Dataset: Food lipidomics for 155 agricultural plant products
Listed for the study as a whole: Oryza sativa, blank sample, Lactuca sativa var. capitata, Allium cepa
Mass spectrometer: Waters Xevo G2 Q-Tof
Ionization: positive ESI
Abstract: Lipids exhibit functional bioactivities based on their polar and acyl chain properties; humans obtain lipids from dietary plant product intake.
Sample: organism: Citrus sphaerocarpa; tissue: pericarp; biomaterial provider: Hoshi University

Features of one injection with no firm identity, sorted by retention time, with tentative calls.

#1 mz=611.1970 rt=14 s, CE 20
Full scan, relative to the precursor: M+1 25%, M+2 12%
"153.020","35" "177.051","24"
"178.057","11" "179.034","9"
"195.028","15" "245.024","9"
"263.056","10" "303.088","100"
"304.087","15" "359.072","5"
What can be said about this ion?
Likely formula C28H34O15 ([M+H]+, ion C28H35O15+). A better scan would help confirm this.
Peak formulas, by exact mass: 179.034 = C9H7O4+ | 195.028 = C9H7O5+ | 263.056 = C13H11O6+ | 303.088 = C16H15O6+ | 304.087 = C23H12O+•
Candidates for C28H34O15 [M+H]+, with the chance of each: Hesperidin, COc1ccc(C2CC(=O)c3c(O)cc(OC4OC(COC5OC(C)C(O)C(O)C5O)C(O)C(O)C4O)cc3O2)cc1O (17%) | Neohesperidin, COc1ccc(C2CC(=O)c3c(O)cc(OC4OC(CO)C(O)C(O)C4OC4OC(C)C(O)C(O)C4O)cc3O2)cc1O (8%) | COc1cc(O)cc(C2CC(=O)c3c(O)cc(OC4OC(CO)C(O)C(O)C4OC4OC(C)C(O)C(O)C4O)cc3O2)c1 (7%) | COc1ccc(C=CC(=O)c2c(O)cc(OC3OC(CO)C(O)C(O)C3OC3OC(C)C(O)C(O)C3O)cc2O)cc1O (5%) | Clematin, COc1cc(C2CC(=O)c3c(O)cc(OC4OC(COC5OC(C)C(O)C(O)C5O)C(O)C(O)C4O)cc3O2)ccc1O (3%) | none of these (60%)

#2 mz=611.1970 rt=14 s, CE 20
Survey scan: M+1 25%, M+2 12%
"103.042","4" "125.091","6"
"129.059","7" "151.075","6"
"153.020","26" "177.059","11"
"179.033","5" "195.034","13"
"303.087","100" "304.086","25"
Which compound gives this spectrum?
Likely formula C28H34O15 ([M+H]+, ion C28H35O15+). A better scan would help confirm this.
Peak formulas, by exact mass: 151.075 = C9H11O2+ | 179.033 = C9H7O4+ | 303.087 = C16H15O6+
Candidates for C28H34O15 [M+H]+, with the chance of each: Hesperidin, COc1ccc(C2CC(=O)c3c(O)cc(OC4OC(COC5OC(C)C(O)C(O)C5O)C(O)C(O)C4O)cc3O2)cc1O (17%) | Neohesperidin, COc1ccc(C2CC(=O)c3c(O)cc(OC4OC(CO)C(O)C(O)C4OC4OC(C)C(O)C(O)C4O)cc3O2)cc1O (8%) | COc1cc(O)cc(C2CC(=O)c3c(O)cc(OC4OC(CO)C(O)C(O)C4OC4OC(C)C(O)C(O)C4O)cc3O2)c1 (7%) | COc1ccc(C=CC(=O)c2c(O)cc(OC3OC(CO)C(O)C(O)C3OC3OC(C)C(O)C(O)C3O)cc2O)cc1O (5%) | Clematin, COc1cc(C2CC(=O)c3c(O)cc(OC4OC(COC5OC(C)C(O)C(O)C5O)C(O)C(O)C4O)cc3O2)ccc1O (3%) | none of these (60%)

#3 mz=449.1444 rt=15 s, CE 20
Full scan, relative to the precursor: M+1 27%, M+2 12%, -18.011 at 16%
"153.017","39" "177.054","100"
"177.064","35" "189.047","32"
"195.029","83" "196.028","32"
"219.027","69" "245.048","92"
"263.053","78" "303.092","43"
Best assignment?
No confident match or formula.

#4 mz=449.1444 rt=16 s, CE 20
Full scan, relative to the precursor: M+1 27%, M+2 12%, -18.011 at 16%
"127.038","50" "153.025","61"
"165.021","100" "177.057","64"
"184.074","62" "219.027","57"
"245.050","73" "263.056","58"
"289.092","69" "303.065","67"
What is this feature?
Candidate ion formulas, none certain: C23H21N4O6+ (score 0.09, explains 92%).

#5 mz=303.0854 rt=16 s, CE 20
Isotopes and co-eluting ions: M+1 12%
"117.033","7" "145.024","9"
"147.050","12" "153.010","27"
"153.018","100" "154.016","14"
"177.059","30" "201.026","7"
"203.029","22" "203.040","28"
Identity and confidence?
Likely formula C16H14O6 ([M+H]+, ion C16H15O6+). Much of the strong signal is not assigned to this ion.

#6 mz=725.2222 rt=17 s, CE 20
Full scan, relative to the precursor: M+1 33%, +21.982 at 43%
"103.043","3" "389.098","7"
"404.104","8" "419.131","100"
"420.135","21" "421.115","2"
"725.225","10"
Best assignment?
[M+H]+ of C33H40O18; a weak lead is COc1ccc(-c2oc3c(OC)c(OC)c(OC)c(OC)c3c(=O)c2OC2OC(COC(=O)CC(C)(O)CC(=O)O)C(O)C(O)C2O)cc1OC or something close to it. Class: Flavonoids.
Peak formulas, by exact mass: 419.131 = C21H23O9+ | 725.225 = precursor
Candidates for C33H40O18 [M+H]+, with the chance of each: Natsudaidain 3-(4-O-3-hydroxy-3-methylglutaroylglucoside), COc1ccc(-c2oc3c(OC)c(OC)c(OC)c(OC)c3c(=O)c2OC2OC(CO)C(OC(=O)CC(C)(O)CC(=O)O)C(O)C2O)cc1OC (8%) | COc1ccc(-c2oc3c(OC)c(OC)c(OC)c(OC)c3c(=O)c2OC2OC(COC(=O)CC(C)(O)CC(=O)O)C(O)C(O)C2O)cc1OC (5%) | none of these (87%)

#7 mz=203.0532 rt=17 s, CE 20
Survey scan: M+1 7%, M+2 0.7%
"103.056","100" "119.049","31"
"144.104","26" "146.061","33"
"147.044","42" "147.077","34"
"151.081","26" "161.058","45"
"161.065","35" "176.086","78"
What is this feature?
Not annotated.

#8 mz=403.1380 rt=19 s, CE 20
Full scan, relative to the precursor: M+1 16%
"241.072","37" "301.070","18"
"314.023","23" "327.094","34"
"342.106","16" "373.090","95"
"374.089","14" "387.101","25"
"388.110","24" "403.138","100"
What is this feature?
Likely formula C21H22O8 ([M+H]+, ion C21H23O8+).

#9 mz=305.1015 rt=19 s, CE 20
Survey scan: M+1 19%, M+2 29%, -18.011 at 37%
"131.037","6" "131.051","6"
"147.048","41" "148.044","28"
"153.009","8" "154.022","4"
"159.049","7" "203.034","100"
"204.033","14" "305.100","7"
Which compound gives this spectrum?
Tentatively Oxypeucedanin, CC(C)(O)C(O)COc1c2ccoc2cc2oc(=O)ccc12 (C16H16O6, [M+H]+). Class: Coumarins and derivatives.
Peak formulas, by exact mass: 203.034 = C11H7O4+ | 305.100 = precursor
Candidates for C16H16O6 [M+H]+, with the chance of each: Oxypeucedanin, CC(C)(O)C(O)COc1c2ccoc2cc2oc(=O)ccc12 (56%) | Heraclenol, CC(C)(O)C(O)COc1c2occc2cc2ccc(=O)oc12 (12%) | 3-(2,3-dihydroxy-3-methylbutoxy)furo[3,2-g]chromen-7-one, CC(C)(O)C(O)COc1coc2cc3oc(=O)ccc3cc12 (5%) | CC(C)(O)C(O)COc1cc2occc2c2oc(=O)ccc12 (in silico) (3%) | none of these (24%)

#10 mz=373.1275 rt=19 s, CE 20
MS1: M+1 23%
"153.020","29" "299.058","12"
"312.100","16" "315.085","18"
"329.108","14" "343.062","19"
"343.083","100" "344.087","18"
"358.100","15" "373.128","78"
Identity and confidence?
Likely formula C20H20O7 ([M+H]+, ion C20H21O7+). Class: Flavonoids. A better scan would help confirm this.
Peak formulas, by exact mass: 312.100 = C18H16O5+• | 315.085 = C17H15O6+ (loss of C3H6O) | 343.083 = C18H15O7+ (loss of C2H6) | 373.128 = precursor

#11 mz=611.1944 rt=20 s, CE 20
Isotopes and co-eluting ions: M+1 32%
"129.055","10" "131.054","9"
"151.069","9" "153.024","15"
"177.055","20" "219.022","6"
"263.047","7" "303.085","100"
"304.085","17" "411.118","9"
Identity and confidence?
Likely formula C28H34O15 ([M+H]+, ion C28H35O15+). Class: Flavonoids.
Peak formulas, by exact mass: 129.055 = C6H9O3+ | 177.055 = C10H9O3+ | 303.085 = C16H15O6+
Candidates for C28H34O15 [M+H]+, with the chance of each: Hesperidin, COc1ccc(C2CC(=O)c3c(O)cc(OC4OC(COC5OC(C)C(O)C(O)C5O)C(O)C(O)C4O)cc3O2)cc1O (19%) | Neohesperidin, COc1ccc(C2CC(=O)c3c(O)cc(OC4OC(CO)C(O)C(O)C4OC4OC(C)C(O)C(O)C4O)cc3O2)cc1O (9%) | COc1cc(O)cc(C2CC(=O)c3c(O)cc(OC4OC(CO)C(O)C(O)C4OC4OC(C)C(O)C(O)C4O)cc3O2)c1 (8%) | COc1ccc(C=CC(=O)c2c(O)cc(OC3OC(CO)C(O)C(O)C3OC3OC(C)C(O)C(O)C3O)cc2O)cc1O (5%) | Clematin, COc1cc(C2CC(=O)c3c(O)cc(OC4OC(COC5OC(C)C(O)C(O)C5O)C(O)C(O)C4O)cc3O2)ccc1O (4%) | none of these (55%)

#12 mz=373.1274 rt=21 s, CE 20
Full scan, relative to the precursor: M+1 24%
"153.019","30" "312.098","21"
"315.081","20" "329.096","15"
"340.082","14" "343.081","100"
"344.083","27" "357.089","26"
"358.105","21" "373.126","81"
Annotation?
Likely formula C20H20O7 ([M+H]+, ion C20H21O7+). Class: Flavonoids.
Peak formulas, by exact mass: 153.019 = C7H5O4+ | 312.098 = C18H16O5+• | 343.081 = C18H15O7+ (loss of C2H6) | 358.105 = C19H18O7+• | 373.126 = precursor
Candidates for C20H20O7 [M+H]+, with the chance of each: Sinensetin, COc1ccc(-c2cc(=O)c3c(OC)c(OC)c(OC)cc3o2)cc1OC (7%) | 2-(2,6-dimethoxyphenyl)-5,6,7-trimethoxychromen-4-one, COc1cc2oc(-c3c(OC)cccc3OC)cc(=O)c2c(OC)c1OC (4%) | none of these (89%)

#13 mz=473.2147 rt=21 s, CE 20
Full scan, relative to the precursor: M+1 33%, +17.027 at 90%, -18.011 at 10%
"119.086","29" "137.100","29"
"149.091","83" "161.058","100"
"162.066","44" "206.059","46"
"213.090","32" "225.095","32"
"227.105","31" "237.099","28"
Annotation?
Small ions: 119.086 C9H11+.

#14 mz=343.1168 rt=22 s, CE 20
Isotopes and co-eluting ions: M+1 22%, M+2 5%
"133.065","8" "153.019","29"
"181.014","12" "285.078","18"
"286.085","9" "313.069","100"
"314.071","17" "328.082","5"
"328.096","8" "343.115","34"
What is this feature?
[M+H]+ of C19H18O6; probably 6-Demethoxytangeretin, COc1ccc(-c2cc(=O)c3c(OC)cc(OC)c(OC)c3o2)cc1 or a near isomer. Class: Flavonoids.
Peak formulas, by exact mass: 133.065 = C9H9O+ | 153.019 = C7H5O4+ | 181.014 = C8H5O5+ | 313.069 = C17H13O6+ (loss of C2H6) | 343.115 = precursor
Candidates for C19H18O6 [M+H]+, with the chance of each: 6-Demethoxytangeretin, COc1ccc(-c2cc(=O)c3c(OC)cc(OC)c(OC)c3o2)cc1 (25%) | Scutellarein tetramethyl ether, COc1ccc(-c2cc(=O)c3c(OC)c(OC)c(OC)cc3o2)cc1 (8%) | none of these (67%)

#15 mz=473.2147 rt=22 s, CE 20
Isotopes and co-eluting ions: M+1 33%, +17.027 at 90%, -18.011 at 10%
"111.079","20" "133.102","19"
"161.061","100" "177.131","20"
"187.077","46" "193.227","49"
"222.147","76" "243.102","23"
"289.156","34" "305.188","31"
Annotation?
Small ions: 133.102 C10H13+.

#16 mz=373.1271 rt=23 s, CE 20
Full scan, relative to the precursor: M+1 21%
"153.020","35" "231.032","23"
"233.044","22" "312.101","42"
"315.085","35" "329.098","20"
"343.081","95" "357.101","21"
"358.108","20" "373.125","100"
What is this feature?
No confident match or formula.

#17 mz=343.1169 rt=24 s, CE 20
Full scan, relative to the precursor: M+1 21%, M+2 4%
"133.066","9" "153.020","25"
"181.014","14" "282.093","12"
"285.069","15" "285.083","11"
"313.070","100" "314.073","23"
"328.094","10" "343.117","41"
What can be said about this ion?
Likely formula C19H18O6 ([M+H]+, ion C19H19O6+). A better scan would help confirm this.
Peak formulas, by exact mass: 133.066 = C9H9O+ | 181.014 = C8H5O5+ | 313.070 = C17H13O6+ (loss of C2H6) | 328.094 = C18H16O6+• | 343.117 = precursor
Candidates for C19H18O6 [M+H]+, with the chance of each: 6-Demethoxytangeretin, COc1ccc(-c2cc(=O)c3c(OC)cc(OC)c(OC)c3o2)cc1 (6%) | Scutellarein tetramethyl ether, COc1ccc(-c2cc(=O)c3c(OC)c(OC)c(OC)cc3o2)cc1 (6%) | none of these (88%)

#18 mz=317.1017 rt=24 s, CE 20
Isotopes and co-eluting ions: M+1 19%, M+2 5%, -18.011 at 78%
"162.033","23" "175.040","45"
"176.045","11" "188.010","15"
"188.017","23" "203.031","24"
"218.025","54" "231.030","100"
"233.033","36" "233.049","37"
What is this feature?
Likely formula C17H16O6 ([M+H]+, ion C17H17O6+). Much of the strong signal is not assigned to this ion.

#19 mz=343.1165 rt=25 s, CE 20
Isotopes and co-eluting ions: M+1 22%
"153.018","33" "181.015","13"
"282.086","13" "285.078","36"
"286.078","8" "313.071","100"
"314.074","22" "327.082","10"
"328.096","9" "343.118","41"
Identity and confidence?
Likely formula C19H18O6 ([M+H]+, ion C19H19O6+). A better scan would help confirm this.
Peak formulas, by exact mass: 153.018 = C7H5O4+ | 285.078 = C16H13O5+ (loss of C3H6O) | 313.071 = C17H13O6+ (loss of C2H6) | 343.118 = precursor
Candidates for C19H18O6 [M+H]+, with the chance of each: 6-Demethoxytangeretin, COc1ccc(-c2cc(=O)c3c(OC)cc(OC)c(OC)c3o2)cc1 (6%) | Scutellarein tetramethyl ether, COc1ccc(-c2cc(=O)c3c(OC)c(OC)c(OC)cc3o2)cc1 (6%) | none of these (88%)

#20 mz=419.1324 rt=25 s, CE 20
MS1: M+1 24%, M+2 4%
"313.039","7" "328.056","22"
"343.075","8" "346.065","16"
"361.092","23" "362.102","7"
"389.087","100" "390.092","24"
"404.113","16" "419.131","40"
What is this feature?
[M+H]+ of C21H22O9; a weak lead is 7-Hydroxy-3,3',4',5,6,8-hexamethoxyflavone, COc1ccc(-c2oc3c(OC)c(O)c(OC)c(OC)c3c(=O)c2OC)cc1OC or something close to it. Class: Flavonoids.
Peak formulas, by exact mass: 328.056 = C17H12O7+• | 361.092 = C18H17O8+ (loss of C3H6O) | 389.087 = C19H17O9+ (loss of C2H6) | 404.113 = C20H20O9+• | 419.131 = precursor
Candidates for C21H22O9 [M+H]+, with the chance of each: COc1ccc(-c2oc3c(OC)c(OC)c(OC)c(O)c3c(=O)c2OC)cc1OC (30%) | Natsudaidain, COc1ccc(-c2oc3c(OC)c(OC)c(OC)c(OC)c3c(=O)c2O)cc1OC (7%) | 7-Hydroxy-3,3',4',5,6,8-hexamethoxyflavone, COc1ccc(-c2oc3c(OC)c(O)c(OC)c(OC)c3c(=O)c2OC)cc1OC (5%) | Gardenin A, COc1cc(-c2cc(=O)c3c(O)c(OC)c(OC)c(OC)c3o2)cc(OC)c1OC (3%) | none of these (55%)

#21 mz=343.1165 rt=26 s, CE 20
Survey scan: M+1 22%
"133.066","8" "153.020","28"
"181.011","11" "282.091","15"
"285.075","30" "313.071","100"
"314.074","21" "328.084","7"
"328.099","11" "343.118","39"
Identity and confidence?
Likely formula C19H18O6 ([M+H]+, ion C19H19O6+). A better scan would help confirm this.
Peak formulas, by exact mass: 285.075 = C16H13O5+ (loss of C3H6O) | 313.071 = C17H13O6+ (loss of C2H6) | 343.118 = precursor
Candidates for C19H18O6 [M+H]+, with the chance of each: 6-Demethoxytangeretin, COc1ccc(-c2cc(=O)c3c(OC)cc(OC)c(OC)c3o2)cc1 (6%) | Scutellarein tetramethyl ether, COc1ccc(-c2cc(=O)c3c(OC)c(OC)c(OC)cc3o2)cc1 (6%) | none of these (88%)

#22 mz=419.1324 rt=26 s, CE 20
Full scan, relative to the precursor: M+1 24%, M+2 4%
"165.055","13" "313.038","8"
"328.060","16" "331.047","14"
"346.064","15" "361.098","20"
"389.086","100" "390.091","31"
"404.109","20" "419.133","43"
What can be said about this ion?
[M+H]+ of C21H22O9; a weak lead is COc1ccc(-c2oc3c(OC)c(OC)c(OC)c(O)c3c(=O)c2OC)cc1OC or something close to it. Class: Flavonoids. A better scan would help confirm this.
Peak formulas, by exact mass: 165.055 = C9H9O3+ | 328.060 = C17H12O7+• | 331.047 = C16H11O8+ (loss of C5H12O) | 389.086 = C19H17O9+ (loss of C2H6) | 404.109 = C20H20O9+• | 419.133 = precursor

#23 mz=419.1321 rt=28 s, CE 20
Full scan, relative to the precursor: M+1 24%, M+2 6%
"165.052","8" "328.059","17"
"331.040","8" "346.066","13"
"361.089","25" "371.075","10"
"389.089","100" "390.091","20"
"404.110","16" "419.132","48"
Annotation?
[M+H]+ of C21H22O9; a weak lead is 7-Hydroxy-3,3',4',5,6,8-hexamethoxyflavone, COc1ccc(-c2oc3c(OC)c(O)c(OC)c(OC)c3c(=O)c2OC)cc1OC or something close to it. Class: Flavonoids.
Peak formulas, by exact mass: 328.059 = C17H12O7+• | 346.066 = C17H14O8+• | 371.075 = C19H15O8+ (loss of C2H8O) | 389.089 = C19H17O9+ (loss of C2H6) | 404.110 = C20H20O9+• | 419.132 = precursor
Candidates for C21H22O9 [M+H]+, with the chance of each: COc1ccc(-c2oc3c(OC)c(OC)c(OC)c(O)c3c(=O)c2OC)cc1OC (30%) | Natsudaidain, COc1ccc(-c2oc3c(OC)c(OC)c(OC)c(OC)c3c(=O)c2O)cc1OC (7%) | 7-Hydroxy-3,3',4',5,6,8-hexamethoxyflavone, COc1ccc(-c2oc3c(OC)c(O)c(OC)c(OC)c3c(=O)c2OC)cc1OC (5%) | Gardenin A, COc1cc(-c2cc(=O)c3c(O)c(OC)c(OC)c(OC)c3o2)cc(OC)c1OC (3%) | none of these (55%)

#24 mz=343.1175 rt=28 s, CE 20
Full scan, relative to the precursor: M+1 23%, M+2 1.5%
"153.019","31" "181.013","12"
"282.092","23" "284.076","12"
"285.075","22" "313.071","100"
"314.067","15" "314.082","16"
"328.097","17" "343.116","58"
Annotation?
Likely formula C19H18O6 ([M+H]+, ion C19H19O6+). A better scan would help confirm this.
Peak formulas, by exact mass: 153.019 = C7H5O4+ | 181.013 = C8H5O5+ | 285.075 = C16H13O5+ (loss of C3H6O) | 313.071 = C17H13O6+ (loss of C2H6) | 343.116 = precursor
Candidates for C19H18O6 [M+H]+, with the chance of each: 6-Demethoxytangeretin, COc1ccc(-c2cc(=O)c3c(OC)cc(OC)c(OC)c3o2)cc1 (6%) | Scutellarein tetramethyl ether, COc1ccc(-c2cc(=O)c3c(OC)c(OC)c(OC)cc3o2)cc1 (6%) | none of these (88%)

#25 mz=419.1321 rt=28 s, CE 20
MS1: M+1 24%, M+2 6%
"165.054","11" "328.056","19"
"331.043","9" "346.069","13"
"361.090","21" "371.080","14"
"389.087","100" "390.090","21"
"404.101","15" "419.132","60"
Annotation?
Likely formula C21H22O9 ([M+H]+, ion C21H23O9+). Class: Flavonoids. A better scan would help confirm this.
Peak formulas, by exact mass: 165.054 = C9H9O3+ | 328.056 = C17H12O7+• | 346.069 = C17H14O8+• | 361.090 = C18H17O8+ (loss of C3H6O) | 389.087 = C19H17O9+ (loss of C2H6) | 419.132 = precursor
Candidates for C21H22O9 [M+H]+, with the chance of each: Natsudaidain, COc1ccc(-c2oc3c(OC)c(OC)c(OC)c(OC)c3c(=O)c2O)cc1OC (33%) | COc1ccc(-c2oc3c(OC)c(OC)c(OC)c(O)c3c(=O)c2OC)cc1OC (3%) | none of these (64%)

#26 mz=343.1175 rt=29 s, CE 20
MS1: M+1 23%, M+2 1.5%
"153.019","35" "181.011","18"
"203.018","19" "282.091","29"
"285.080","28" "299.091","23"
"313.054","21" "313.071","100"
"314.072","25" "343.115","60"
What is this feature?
Likely formula C19H18O6 ([M+H]+, ion C19H19O6+).

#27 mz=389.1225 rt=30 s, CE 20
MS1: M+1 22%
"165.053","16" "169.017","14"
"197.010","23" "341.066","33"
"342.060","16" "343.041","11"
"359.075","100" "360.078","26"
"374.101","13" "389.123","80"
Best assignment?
Likely formula C20H20O8 ([M+H]+, ion C20H21O8+). A better scan would help confirm this.
Peak formulas, by exact mass: 341.066 = C18H13O7+ (loss of C2H8O) | 359.075 = C18H15O8+ (loss of C2H6) | 374.101 = C19H18O8+• | 389.123 = precursor

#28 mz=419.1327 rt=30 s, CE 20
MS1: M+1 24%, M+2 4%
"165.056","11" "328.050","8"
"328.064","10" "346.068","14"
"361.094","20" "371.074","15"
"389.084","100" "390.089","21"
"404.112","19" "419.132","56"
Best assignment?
Ion formula probably C21H23O9+. A better scan would help confirm this.

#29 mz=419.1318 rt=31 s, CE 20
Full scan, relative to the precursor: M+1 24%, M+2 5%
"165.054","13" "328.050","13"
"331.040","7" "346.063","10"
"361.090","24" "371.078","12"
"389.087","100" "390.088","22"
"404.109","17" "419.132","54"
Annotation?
[M+H]+ of C21H22O9; a weak lead is 7-Hydroxy-3,3',4',5,6,8-hexamethoxyflavone, COc1ccc(-c2oc3c(OC)c(O)c(OC)c(OC)c3c(=O)c2OC)cc1OC or something close to it. Class: Flavonoids.
Peak formulas, by exact mass: 165.054 = C9H9O3+ | 361.090 = C18H17O8+ (loss of C3H6O) | 371.078 = C19H15O8+ (loss of C2H8O) | 389.087 = C19H17O9+ (loss of C2H6) | 404.109 = C20H20O9+• | 419.132 = precursor
Candidates for C21H22O9 [M+H]+, with the chance of each: COc1ccc(-c2oc3c(OC)c(OC)c(OC)c(O)c3c(=O)c2OC)cc1OC (30%) | Natsudaidain, COc1ccc(-c2oc3c(OC)c(OC)c(OC)c(OC)c3c(=O)c2O)cc1OC (7%) | 7-Hydroxy-3,3',4',5,6,8-hexamethoxyflavone, COc1ccc(-c2oc3c(OC)c(O)c(OC)c(OC)c3c(=O)c2OC)cc1OC (5%) | Gardenin A, COc1cc(-c2cc(=O)c3c(O)c(OC)c(OC)c(OC)c3o2)cc(OC)c1OC (3%) | none of these (55%)

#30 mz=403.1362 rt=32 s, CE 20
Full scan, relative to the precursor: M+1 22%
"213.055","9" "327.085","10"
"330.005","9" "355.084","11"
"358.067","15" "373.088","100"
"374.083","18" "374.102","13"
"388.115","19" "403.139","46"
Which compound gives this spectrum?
Composition C21H23O8+; not identified further. A better scan would help confirm this.
